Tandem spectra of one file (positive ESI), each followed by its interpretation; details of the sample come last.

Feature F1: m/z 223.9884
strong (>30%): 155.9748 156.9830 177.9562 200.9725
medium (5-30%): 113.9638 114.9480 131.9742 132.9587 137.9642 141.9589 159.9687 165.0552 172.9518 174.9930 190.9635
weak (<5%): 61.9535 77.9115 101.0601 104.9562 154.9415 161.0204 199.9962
Likely inorganic or metal-containing ion. It comes off at 37 s.

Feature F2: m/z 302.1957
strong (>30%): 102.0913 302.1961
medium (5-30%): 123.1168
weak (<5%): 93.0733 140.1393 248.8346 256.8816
Tentatively CC1(C)CC(OC(=O)CCC(=O)O)CC(C)(C)N1CCO (C15H27NO5, [M+H]+). This scan alone may not settle the call. It comes off at 38 s.
Peak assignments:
- 102.0913 C5H12NO+
- 123.1168 C9H15+
- 302.1961 precursor
Possible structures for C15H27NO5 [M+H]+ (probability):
- CC1(C)CC(OC(=O)CCC(=O)O)CC(C)(C)N1CCO: 0.57
- CC1(C)CC(O)CC(C)(C)N1CCOC(=O)CCC(=O)O: 0.04
- CCON1C(C)(C)CC(OC(=O)CCC(=O)O)CC1(C)C: 0.03
- CC(O)N1C(C)(C)CC(OC(=O)CCC(=O)O)CC1(C)C: 0.03
- not listed: 0.33

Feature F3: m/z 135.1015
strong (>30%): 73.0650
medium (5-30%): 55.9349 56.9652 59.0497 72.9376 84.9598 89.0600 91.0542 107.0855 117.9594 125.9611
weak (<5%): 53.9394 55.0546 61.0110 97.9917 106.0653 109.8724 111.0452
Ion C6H15O3+, likely [M+H]+ of C6H14O3; structure open. This scan alone may not settle the call. It comes off at 39 s.
Peak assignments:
- 59.0497 C3H7O+ (loss of C3H8O2)
- 73.0650 C4H9O+ (loss of C2H6O2)
- 89.0600 C4H9O2+ (loss of C2H6O)
Possible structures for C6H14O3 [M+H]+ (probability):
- 2-(2-Ethoxyethoxy)ethanol, CCOCCOCCO: 0.27
- not listed: 0.73

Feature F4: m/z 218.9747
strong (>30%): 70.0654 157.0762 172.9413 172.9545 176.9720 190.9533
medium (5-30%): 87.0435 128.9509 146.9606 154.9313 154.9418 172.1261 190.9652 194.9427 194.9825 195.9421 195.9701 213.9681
Likely inorganic or metal-containing ion. It comes off at 40 s.

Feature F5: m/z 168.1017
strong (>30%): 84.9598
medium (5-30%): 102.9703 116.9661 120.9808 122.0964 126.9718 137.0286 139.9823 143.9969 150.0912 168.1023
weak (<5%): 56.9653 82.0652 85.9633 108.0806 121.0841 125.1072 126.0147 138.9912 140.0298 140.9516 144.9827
Best ion formula, uncertain: C9H14NO2+. This ion alone may not settle the call. Much of the strong signal is not assigned to this ion. It comes off at 40 s.

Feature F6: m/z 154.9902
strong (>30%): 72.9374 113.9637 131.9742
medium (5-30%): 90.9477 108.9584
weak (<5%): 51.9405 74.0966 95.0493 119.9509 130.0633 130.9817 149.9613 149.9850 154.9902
Likely inorganic or metal-containing ion. It comes off at 41 s.

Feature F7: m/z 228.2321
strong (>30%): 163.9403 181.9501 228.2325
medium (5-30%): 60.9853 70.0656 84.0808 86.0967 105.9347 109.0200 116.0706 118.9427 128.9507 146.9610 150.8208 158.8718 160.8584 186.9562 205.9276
Ion C14H30NO+, likely [M]+ of C14H30NO; structure open. Much of the strong signal is not assigned to this ion. It comes off at 41 s.

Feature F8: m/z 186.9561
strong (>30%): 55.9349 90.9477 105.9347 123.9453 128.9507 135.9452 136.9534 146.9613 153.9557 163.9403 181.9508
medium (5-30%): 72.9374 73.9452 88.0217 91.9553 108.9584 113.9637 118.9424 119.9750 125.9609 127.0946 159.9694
Likely inorganic or metal-containing ion. It comes off at 42 s.

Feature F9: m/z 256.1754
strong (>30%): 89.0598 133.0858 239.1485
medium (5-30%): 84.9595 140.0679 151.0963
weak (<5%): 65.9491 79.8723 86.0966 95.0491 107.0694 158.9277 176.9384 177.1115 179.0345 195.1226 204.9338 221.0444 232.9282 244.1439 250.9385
[M+NH4]+ of C10H22O6; probably pentaethylene glycol, OCCOCCOCCOCCOCCO or a near isomer. Likely class: Organooxygen compounds. It comes off at 42 s.
Peak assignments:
- 89.0598 C4H9O2+
- 133.0858 C6H13O3+
- 151.0963 C6H15O4+
- 177.1115 C8H17O4+ (loss of C2H9NO2)
- 239.1485 C10H23O6+ (loss of NH3)
Possible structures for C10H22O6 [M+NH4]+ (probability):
- pentaethylene glycol, OCCOCCOCCOCCOCCO: 0.45
- not listed: 0.55

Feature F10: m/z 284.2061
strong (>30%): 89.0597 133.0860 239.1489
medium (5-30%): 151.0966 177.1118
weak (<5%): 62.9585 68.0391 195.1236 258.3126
Tentatively 3,6,9,12,15-Pentaoxaheptadecan-1-ol, CCOCCOCCOCCOCCOCCO (C12H26O6, [M+NH4]+). Likely class: Organooxygen compounds. It comes off at 43 s.
Peak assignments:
- 89.0597 C4H9O2+
- 133.0860 C6H13O3+
- 151.0966 C6H15O4+
- 195.1236 C8H19O5+ (loss of C4H11NO)
- 239.1489 C10H23O6+ (loss of C2H7N)
Possible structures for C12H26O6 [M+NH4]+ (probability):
- 3,6,9,12,15-Pentaoxaheptadecan-1-ol, CCOCCOCCOCCOCCOCCO: 0.55
- not listed: 0.45

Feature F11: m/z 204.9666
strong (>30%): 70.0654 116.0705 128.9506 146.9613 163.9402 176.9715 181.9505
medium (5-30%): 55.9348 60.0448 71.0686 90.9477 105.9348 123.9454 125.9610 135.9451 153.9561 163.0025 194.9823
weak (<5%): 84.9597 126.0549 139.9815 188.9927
Likely inorganic or metal-containing ion. It comes off at 44 s.

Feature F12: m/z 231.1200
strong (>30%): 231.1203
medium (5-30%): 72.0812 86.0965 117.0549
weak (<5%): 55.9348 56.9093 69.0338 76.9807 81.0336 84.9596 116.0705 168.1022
Unknown. It comes off at 45 s.

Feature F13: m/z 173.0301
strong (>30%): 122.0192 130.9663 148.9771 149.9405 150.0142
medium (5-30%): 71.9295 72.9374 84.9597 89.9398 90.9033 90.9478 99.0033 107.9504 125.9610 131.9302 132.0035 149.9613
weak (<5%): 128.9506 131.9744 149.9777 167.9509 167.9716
Likely inorganic or metal-containing ion. It comes off at 46 s.

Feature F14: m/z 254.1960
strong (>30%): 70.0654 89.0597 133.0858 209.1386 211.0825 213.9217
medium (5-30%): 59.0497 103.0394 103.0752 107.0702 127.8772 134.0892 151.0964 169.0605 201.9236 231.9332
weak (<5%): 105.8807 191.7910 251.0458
Best ion formula, uncertain: C11H28NO5+. It comes off at 48 s.
Peak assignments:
- 59.0497 C3H7O+
- 89.0597 C4H9O2+
- 103.0394 C4H7O3+
- 103.0752 C5H11O2+
- 107.0702 C4H11O3+
- 133.0858 C6H13O3+
- 151.0964 C6H15O4+
- 209.1386 C9H21O5+ (loss of C2H7N)

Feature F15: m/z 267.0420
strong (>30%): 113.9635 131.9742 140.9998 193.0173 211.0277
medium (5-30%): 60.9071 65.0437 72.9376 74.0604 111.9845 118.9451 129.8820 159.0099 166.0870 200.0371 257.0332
Likely iron adduct ion: FeC10H15N2O3+. It comes off at 50 s.

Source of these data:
Species: Homo sapiens
Acquired on: Q Exactive
Preparation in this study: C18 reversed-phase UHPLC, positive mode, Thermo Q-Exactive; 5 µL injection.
This injection: method: C18 reversed-phase, positive mode, Q Exactive; time: 16:00
Project: SEED - - part 1 Jan 2018
